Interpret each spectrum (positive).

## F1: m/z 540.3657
> 104.107 : 380 C5H14NO+
> 184.073 : 1000 C5H15NO4P+
> 258.110 : 25
> 522.355 : 117 C26H53NO7P+ (H2O lost)
> 540.366 : 350 precursor
-> Ion C26H55NO8P+, likely [M+H]+ of C26H54NO8P; structure open. Class: Glycerophospholipids. Confidence 0.88. RT 4.8 min.

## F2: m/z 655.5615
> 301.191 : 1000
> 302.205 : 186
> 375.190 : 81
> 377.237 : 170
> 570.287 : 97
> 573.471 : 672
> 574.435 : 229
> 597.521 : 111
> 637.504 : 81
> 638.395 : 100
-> Tentative composition C38H75N2O6+. This scan alone may not settle the call. RT 9.0 min.

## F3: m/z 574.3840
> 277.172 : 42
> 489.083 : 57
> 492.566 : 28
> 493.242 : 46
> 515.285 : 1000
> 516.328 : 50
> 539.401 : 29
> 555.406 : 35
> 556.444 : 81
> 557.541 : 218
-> Tentative composition C28H58NNaO7P+. This scan alone may not settle the call. Some main peaks are unassigned, so the spectrum may be mixed. RT 11.2 min.

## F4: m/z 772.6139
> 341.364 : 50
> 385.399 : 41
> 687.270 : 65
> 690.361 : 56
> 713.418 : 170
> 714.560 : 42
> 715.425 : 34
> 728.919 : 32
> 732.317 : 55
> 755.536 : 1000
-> Tentative composition C40H86NO12+. This scan alone may not settle the call. Some main peaks are unassigned, so the spectrum may be mixed. RT 12.0 min.

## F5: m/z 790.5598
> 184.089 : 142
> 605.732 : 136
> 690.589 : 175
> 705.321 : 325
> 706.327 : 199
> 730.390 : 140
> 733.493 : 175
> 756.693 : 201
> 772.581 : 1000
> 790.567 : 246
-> Tentative composition C42H81NO10P+. This scan alone may not settle the call. Some main peaks are unassigned, so the spectrum may be mixed. RT 12.6 min.

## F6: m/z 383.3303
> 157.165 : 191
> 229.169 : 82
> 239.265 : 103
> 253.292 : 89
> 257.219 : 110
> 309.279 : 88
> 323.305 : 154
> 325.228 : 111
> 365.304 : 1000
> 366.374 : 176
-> Tentative composition C27H43O+. This scan alone may not settle the call. RT 14.1 min.

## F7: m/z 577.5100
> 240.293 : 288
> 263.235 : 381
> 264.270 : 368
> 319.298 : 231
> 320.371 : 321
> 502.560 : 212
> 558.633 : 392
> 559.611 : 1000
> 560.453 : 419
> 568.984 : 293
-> No formula scored well. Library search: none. RT 15.5 min.

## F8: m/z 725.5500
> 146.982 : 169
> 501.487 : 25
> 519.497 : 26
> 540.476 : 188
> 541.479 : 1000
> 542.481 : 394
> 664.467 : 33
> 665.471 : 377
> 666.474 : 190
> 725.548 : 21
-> Tentatively the lipid SM 34:2;O2 (C39H77N2O6P, [M+Na]+). The selected precursor is its M+2 isotope peak. Confidence 0.55. RT 16.5 min.

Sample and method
Source: Homo sapiens
Acquired on: LTQ Velos ETD
This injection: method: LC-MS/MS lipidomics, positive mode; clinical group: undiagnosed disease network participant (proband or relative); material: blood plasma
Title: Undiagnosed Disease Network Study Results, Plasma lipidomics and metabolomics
